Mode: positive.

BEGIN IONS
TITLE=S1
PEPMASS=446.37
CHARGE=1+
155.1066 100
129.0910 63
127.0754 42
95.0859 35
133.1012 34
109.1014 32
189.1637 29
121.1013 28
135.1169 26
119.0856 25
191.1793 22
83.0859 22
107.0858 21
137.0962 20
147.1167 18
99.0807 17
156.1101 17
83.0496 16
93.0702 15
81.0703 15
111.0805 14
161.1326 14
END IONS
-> Ion formula probably C29H49O3+. The selected precursor is its M+1 isotope peak. Confidence 0.52. Retention time: 6.8 min.

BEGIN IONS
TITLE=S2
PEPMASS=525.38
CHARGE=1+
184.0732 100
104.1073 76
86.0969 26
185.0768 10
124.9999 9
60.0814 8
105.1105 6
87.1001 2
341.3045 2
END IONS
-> Fragments with one fitting formula: 104.1073 C5H14NO+, 86.0969 C5H12N+, 60.0814 C3H10N+. Retention time: 6.8 min.

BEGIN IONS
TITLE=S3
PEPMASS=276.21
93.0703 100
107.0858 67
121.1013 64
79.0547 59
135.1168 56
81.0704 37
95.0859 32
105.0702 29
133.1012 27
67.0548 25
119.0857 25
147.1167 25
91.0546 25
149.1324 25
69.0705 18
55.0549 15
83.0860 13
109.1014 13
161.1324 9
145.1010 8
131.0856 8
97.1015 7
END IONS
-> Fragments with one fitting formula: 97.1015 C7H13+, 83.0860 C6H11+, 69.0705 C5H9+, 67.0548 C5H7+. Retention time: 6.8 min.

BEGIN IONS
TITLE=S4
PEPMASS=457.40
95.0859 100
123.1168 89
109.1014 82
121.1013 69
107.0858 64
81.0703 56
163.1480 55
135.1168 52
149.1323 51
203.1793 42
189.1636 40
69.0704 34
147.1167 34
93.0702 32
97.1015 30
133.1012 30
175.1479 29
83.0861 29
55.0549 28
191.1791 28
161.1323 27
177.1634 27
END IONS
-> Fragments with one fitting formula: 163.1480 C12H19+, 161.1323 C12H17+, 149.1323 C11H17+, 147.1167 C11H15+, 123.1168 C9H15+, 109.1014 C8H13+, 107.0858 C8H11+, 97.1015 C7H13+, 95.0859 C7H11+, 93.0702 C7H9+, 83.0861 C6H11+, 81.0703 C6H9+, 69.0704 C5H9+, 55.0549 C4H7+. Retention time: 7.0 min.

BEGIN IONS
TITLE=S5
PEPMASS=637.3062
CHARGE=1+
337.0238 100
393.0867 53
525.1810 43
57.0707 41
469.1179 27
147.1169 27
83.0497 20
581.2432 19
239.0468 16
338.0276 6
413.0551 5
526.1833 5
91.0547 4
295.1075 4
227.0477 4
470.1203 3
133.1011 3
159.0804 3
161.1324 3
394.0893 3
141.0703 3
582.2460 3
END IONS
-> Fragments with one fitting formula: 147.1169 C11H15+, 83.0497 C5H7O+. Retention time: 7.3 min.

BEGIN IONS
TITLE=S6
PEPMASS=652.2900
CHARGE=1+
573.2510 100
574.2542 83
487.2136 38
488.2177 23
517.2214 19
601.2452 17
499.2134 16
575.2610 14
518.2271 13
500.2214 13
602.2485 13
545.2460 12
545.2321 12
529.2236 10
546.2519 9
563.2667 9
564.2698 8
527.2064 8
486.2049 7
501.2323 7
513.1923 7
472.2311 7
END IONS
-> Unassigned. Retention time: 7.4 min.

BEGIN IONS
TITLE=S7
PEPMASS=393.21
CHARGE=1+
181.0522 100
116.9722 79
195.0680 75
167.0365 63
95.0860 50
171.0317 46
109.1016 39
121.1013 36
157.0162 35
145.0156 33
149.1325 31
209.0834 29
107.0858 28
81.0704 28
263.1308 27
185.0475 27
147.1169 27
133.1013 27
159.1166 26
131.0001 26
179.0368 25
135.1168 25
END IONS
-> Fragments with one fitting formula: 159.1166 C12H15+, 149.1325 C11H17+, 147.1169 C11H15+, 109.1016 C8H13+, 107.0858 C8H11+, 95.0860 C7H11+, 81.0704 C6H9+. Retention time: 7.5 min.

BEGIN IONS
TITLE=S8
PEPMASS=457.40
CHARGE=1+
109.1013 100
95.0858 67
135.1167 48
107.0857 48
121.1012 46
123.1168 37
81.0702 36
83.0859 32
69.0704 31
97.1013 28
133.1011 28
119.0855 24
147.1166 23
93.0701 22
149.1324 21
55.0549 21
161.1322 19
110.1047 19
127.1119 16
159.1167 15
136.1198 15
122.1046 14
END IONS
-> Fragments with one fitting formula: 161.1322 C12H17+, 159.1167 C12H15+, 149.1324 C11H17+, 147.1166 C11H15+, 127.1119 C8H15O+, 123.1168 C9H15+, 119.0855 C9H11+, 109.1013 C8H13+, 107.0857 C8H11+, 97.1013 C7H13+, 95.0858 C7H11+, 93.0701 C7H9+, 83.0859 C6H11+, 81.0702 C6H9+, 69.0704 C5H9+, 55.0549 C4H7+. Retention time: 7.7 min.

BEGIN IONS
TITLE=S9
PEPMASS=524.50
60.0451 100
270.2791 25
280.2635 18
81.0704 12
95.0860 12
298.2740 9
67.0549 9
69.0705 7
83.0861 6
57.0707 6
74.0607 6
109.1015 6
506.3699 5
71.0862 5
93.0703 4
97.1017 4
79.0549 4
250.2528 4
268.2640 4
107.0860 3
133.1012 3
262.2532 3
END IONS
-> Fragments with one fitting formula: 109.1015 C8H13+, 95.0860 C7H11+, 83.0861 C6H11+, 81.0704 C6H9+, 74.0607 C3H8NO+, 71.0862 C5H11+, 69.0705 C5H9+, 67.0549 C5H7+. Retention time: 7.8 min.

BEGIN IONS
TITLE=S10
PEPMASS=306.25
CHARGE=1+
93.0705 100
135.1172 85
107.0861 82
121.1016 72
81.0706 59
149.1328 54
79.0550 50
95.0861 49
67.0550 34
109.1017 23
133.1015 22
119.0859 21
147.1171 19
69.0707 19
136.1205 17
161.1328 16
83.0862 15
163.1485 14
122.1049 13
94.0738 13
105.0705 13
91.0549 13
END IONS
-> Fragments with one fitting formula: 105.0705 C8H9+, 95.0861 C7H11+, 93.0705 C7H9+, 91.0549 C7H7+, 83.0862 C6H11+, 81.0706 C6H9+. Retention time: 7.8 min.

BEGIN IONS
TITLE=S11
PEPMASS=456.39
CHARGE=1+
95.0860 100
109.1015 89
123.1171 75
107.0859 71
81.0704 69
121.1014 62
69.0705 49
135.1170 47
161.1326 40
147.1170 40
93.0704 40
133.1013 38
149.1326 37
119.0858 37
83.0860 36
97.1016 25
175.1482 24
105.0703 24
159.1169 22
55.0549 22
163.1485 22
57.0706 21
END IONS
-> Ion formula probably C31H51O2+. The selected precursor is its M+1 isotope peak. Confidence 0.75. Retention time: 7.9 min.

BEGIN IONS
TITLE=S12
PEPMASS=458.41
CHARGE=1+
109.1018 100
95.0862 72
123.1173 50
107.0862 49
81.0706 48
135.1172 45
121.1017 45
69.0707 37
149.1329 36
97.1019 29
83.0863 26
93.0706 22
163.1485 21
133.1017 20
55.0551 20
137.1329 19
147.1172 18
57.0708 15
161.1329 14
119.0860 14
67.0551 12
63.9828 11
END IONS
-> Fragments with one fitting formula: 163.1485 C12H19+, 161.1329 C12H17+, 149.1329 C11H17+, 147.1172 C11H15+, 137.1329 C10H17+, 123.1173 C9H15+, 119.0860 C9H11+, 109.1018 C8H13+, 107.0862 C8H11+, 97.1019 C7H13+, 95.0862 C7H11+, 93.0706 C7H9+. Retention time: 8.0 min.

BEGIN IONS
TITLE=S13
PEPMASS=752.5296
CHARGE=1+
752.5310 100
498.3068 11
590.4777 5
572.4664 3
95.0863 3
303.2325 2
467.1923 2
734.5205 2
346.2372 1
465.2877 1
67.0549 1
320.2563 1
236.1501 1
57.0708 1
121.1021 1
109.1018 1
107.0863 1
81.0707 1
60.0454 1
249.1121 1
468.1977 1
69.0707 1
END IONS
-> Fragments with one fitting formula: 109.1018 C8H13+, 107.0863 C8H11+. Retention time: 8.0 min.

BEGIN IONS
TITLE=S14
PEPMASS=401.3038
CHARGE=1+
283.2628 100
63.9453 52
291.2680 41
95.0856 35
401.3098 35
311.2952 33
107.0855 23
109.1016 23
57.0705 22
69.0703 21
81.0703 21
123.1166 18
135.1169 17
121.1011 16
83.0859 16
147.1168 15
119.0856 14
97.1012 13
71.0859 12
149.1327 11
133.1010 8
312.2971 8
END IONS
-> Fragments with one fitting formula: 149.1327 C11H17+, 147.1168 C11H15+, 123.1166 C9H15+, 119.0856 C9H11+, 109.1016 C8H13+, 107.0855 C8H11+, 97.1012 C7H13+, 95.0856 C7H11+, 83.0859 C6H11+, 81.0703 C6H9+, 71.0859 C5H11+, 69.0703 C5H9+, 57.0705 C4H9+. Retention time: 8.1 min.

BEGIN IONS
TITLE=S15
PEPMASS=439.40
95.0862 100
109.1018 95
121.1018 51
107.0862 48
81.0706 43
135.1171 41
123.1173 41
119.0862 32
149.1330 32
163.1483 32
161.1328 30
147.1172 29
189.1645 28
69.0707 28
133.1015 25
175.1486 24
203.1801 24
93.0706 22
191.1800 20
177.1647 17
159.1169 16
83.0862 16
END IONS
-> Fragments with one fitting formula: 163.1483 C12H19+, 161.1328 C12H17+, 159.1169 C12H15+, 149.1330 C11H17+, 147.1172 C11H15+, 123.1173 C9H15+, 119.0862 C9H11+, 109.1018 C8H13+, 107.0862 C8H11+, 95.0862 C7H11+, 93.0706 C7H9+, 83.0862 C6H11+. Retention time: 8.2 min.

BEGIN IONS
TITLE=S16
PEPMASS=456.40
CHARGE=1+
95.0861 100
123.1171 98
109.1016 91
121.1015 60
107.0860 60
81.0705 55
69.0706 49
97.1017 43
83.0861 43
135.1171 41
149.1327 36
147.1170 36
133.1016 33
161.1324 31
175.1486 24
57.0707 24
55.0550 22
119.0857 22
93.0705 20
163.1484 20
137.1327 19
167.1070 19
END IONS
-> Fragments with one fitting formula: 163.1484 C12H19+, 161.1324 C12H17+, 149.1327 C11H17+, 147.1170 C11H15+, 137.1327 C10H17+, 123.1171 C9H15+, 119.0857 C9H11+, 109.1016 C8H13+, 107.0860 C8H11+, 97.1017 C7H13+, 95.0861 C7H11+, 93.0705 C7H9+, 83.0861 C6H11+, 81.0705 C6H9+, 69.0706 C5H9+. Retention time: 8.4 min.

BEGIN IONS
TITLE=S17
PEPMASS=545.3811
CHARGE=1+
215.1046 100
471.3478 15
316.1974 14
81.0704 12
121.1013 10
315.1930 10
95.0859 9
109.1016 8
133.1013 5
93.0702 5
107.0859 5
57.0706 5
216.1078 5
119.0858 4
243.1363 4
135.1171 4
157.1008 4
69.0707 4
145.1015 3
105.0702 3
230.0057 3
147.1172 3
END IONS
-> Fragments with one fitting formula: 109.1016 C8H13+, 95.0859 C7H11+, 93.0702 C7H9+, 81.0704 C6H9+. Retention time: 8.4 min.

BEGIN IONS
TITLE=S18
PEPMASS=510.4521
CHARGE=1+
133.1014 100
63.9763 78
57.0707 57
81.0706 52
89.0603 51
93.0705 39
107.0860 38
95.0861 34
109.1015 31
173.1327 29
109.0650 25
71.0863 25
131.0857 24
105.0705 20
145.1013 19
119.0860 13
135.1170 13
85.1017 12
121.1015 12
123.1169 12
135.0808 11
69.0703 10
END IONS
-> Fragments with one fitting formula: 173.1327 C13H17+, 145.1013 C11H13+, 135.0808 C9H11O+, 131.0857 C10H11+, 123.1169 C9H15+, 119.0860 C9H11+, 109.1015 C8H13+, 109.0650 C7H9O+, 107.0860 C8H11+, 105.0705 C8H9+, 95.0861 C7H11+, 93.0705 C7H9+, 89.0603 C4H9O2+, 85.1017 C6H13+, 81.0706 C6H9+, 69.0703 C5H9+. Retention time: 8.5 min.

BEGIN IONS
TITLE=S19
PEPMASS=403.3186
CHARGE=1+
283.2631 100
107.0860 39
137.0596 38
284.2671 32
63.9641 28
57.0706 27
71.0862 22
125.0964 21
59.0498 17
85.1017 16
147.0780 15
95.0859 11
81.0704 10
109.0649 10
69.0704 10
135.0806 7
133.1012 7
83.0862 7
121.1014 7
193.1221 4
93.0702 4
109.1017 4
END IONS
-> Fragments with one fitting formula: 135.0806 C9H11O+, 125.0964 C8H13O+, 109.0649 C7H9O+, 107.0860 C8H11+, 95.0859 C7H11+, 85.1017 C6H13+, 83.0862 C6H11+, 81.0704 C6H9+, 71.0862 C5H11+, 69.0704 C5H9+, 59.0498 C3H7O+. Retention time: 8.6 min.

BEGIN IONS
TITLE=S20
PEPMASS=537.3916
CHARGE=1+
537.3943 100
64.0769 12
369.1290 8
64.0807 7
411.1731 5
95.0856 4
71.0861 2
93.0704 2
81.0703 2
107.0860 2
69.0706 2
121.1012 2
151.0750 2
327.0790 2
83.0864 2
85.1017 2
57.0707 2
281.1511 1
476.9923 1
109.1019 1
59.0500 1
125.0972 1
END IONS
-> Fragments with one fitting formula: 109.1019 C8H13+, 107.0860 C8H11+, 95.0856 C7H11+, 93.0704 C7H9+, 85.1017 C6H13+, 81.0703 C6H9+, 71.0861 C5H11+. Retention time: 8.6 min.

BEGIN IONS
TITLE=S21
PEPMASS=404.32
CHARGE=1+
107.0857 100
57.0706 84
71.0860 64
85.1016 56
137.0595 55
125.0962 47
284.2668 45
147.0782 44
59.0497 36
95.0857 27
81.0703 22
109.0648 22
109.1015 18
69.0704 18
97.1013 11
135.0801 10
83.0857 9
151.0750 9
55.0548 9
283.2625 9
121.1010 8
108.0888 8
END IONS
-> Fragments with one fitting formula: 125.0962 C8H13O+, 109.1015 C8H13+, 109.0648 C7H9O+, 107.0857 C8H11+, 97.1013 C7H13+, 95.0857 C7H11+, 85.1016 C6H13+, 83.0857 C6H11+, 81.0703 C6H9+, 71.0860 C5H11+, 69.0704 C5H9+, 59.0497 C3H7O+, 55.0548 C4H7+. Retention time: 8.6 min.

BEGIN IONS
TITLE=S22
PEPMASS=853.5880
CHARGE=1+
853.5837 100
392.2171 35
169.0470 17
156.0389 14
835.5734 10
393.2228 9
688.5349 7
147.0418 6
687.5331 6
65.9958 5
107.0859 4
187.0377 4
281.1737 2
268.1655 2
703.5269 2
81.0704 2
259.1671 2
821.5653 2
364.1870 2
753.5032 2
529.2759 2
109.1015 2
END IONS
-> Fragments with one fitting formula: 109.1015 C8H13+, 107.0859 C8H11+, 81.0704 C6H9+. Retention time: 8.7 min.

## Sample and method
Species: Euphorbiaceae
Acquired on: Q-Exactive Plus
Preparation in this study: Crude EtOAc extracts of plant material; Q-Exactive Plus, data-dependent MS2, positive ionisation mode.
Setting: New Caledonia
Method: Q-Exactive Plus, ddMS2, positive mode
Material: plant crude extract
Extract: ethyl acetate
Study: New Caledonian Euphorbiaceae part1
Keywords: euphorbiaceae, new-caledonia
MassIVE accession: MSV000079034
